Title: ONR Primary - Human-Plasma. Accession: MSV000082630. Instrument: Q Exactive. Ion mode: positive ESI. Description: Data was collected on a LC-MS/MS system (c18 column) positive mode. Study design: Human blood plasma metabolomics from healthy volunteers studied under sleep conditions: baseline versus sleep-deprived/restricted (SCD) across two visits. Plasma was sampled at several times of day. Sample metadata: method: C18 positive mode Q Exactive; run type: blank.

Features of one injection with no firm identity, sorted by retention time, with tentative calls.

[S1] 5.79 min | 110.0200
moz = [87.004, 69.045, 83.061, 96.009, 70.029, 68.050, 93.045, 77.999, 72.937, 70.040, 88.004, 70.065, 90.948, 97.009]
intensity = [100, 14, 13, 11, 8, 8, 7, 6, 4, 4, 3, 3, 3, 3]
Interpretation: No annotation.

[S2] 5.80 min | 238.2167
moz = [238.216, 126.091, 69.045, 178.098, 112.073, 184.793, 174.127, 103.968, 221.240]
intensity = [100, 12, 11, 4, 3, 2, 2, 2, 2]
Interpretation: Tentative composition C15H28NO+.

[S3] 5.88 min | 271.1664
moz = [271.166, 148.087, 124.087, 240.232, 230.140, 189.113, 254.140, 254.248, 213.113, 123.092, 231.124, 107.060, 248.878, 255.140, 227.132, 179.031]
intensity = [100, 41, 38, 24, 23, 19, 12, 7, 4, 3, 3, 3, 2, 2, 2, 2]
annotation = ["precursor", "C8H10N3+ loss of C6H9N3", "C6H10N3+ loss of C8H9N3", "", "C12H16N5+ loss of C2H3N", "C10H13N4+ loss of C4H6N2", "C14H16N5+ loss of NH3", "", "C12H13N4+ loss of C2H6N2", "C7H11N2+ loss of C7H8N4", "", "C6H7N2+ loss of C8H12N4", "", "", "", ""]
Interpretation: Tentative composition C14H19N6+.

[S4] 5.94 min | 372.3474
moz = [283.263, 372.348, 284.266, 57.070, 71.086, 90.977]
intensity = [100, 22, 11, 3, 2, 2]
annotation = ["C18H35O2+ loss of C4H11NO", "precursor", "", "", "", ""]
Interpretation: [M]+ of C22H46NO3; probably 2-hexadecanoyloxyethyl-(2-hydroxyethyl)-dimethylazanium, CCCCCCCCCCCCCCCC(=O)OCC[N+](C)(C)CCO or a near isomer.
Chance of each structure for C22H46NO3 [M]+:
  2-hexadecanoyloxyethyl-(2-hydroxyethyl)-dimethylazanium, CCCCCCCCCCCCCCCC(=O)OCC[N+](C)(C)CCO: 79%
  something else: 21%

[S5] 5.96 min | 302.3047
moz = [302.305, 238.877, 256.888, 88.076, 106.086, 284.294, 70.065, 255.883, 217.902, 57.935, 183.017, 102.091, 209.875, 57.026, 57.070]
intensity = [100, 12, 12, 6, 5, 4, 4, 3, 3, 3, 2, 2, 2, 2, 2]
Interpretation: Composition C18H40NO2+; not identified further.

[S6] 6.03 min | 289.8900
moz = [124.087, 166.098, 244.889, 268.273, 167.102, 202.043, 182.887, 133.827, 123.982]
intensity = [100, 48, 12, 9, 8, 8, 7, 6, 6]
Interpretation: Likely inorganic or metal-containing ion. A better scan would help confirm this.

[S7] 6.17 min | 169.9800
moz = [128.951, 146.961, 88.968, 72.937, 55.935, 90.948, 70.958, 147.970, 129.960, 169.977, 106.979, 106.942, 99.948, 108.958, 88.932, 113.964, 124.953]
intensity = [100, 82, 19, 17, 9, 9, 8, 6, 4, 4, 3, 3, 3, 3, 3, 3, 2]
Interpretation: Likely inorganic or metal-containing ion.

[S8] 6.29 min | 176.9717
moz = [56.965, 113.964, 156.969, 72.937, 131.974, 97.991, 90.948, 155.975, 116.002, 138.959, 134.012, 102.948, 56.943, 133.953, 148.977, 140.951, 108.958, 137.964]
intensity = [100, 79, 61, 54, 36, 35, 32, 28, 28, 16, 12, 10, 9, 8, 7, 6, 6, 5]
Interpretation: Likely inorganic or metal-containing ion.

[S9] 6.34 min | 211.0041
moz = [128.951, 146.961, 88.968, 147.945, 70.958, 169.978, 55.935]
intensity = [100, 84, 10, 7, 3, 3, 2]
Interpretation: Likely inorganic or metal-containing ion.

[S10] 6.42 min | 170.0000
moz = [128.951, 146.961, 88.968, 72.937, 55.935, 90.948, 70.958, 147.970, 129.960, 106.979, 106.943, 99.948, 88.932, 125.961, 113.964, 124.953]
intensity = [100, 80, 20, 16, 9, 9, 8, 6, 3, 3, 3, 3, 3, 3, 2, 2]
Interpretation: Likely inorganic or metal-containing ion.

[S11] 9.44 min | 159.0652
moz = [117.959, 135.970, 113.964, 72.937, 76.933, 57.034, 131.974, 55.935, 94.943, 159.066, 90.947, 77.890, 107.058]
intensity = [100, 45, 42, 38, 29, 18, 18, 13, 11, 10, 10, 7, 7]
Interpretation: Likely inorganic or metal-containing ion.

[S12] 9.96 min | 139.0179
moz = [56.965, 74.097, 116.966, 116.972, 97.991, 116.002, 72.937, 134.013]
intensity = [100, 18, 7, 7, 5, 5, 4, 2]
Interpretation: Likely inorganic or metal-containing ion.

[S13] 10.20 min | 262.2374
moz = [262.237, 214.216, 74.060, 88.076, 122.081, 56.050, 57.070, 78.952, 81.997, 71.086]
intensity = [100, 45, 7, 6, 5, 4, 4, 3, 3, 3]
annotation = ["precursor", "C13H28NO+ loss of CH4O2", "C3H8NO+ loss of C11H24O2", "C4H10NO+ loss of C10H22O2", "C4H12NO3+ loss of C10H20", "C3H6N+", "C4H9+", "", "", "C5H11+ loss of C9H21NO3"]
Interpretation: [M+H]+ of C14H31NO3; a weak lead is N,N-bis(2-hydroxyethyl)decan-1-amine oxide, CCCCCCCCCC[N+]([O-])(CCO)CCO or something close to it.
Chance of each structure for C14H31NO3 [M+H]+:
  N,N-bis(2-hydroxyethyl)decan-1-amine oxide, CCCCCCCCCC[N+]([O-])(CCO)CCO: 37%
  something else: 63%

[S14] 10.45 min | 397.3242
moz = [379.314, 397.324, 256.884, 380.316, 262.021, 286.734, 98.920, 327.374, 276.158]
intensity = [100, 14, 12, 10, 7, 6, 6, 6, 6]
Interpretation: Ranked ion formulas (unconfirmed): C23H45N2OS+ (score 0.08, explains 34%). Losses from the precursor: H2O to 379.314.

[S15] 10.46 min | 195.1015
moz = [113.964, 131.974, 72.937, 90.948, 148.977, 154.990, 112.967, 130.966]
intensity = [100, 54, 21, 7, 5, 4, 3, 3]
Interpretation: Tentative composition C11H15O3+. Much of the strong signal is not assigned to this ion.
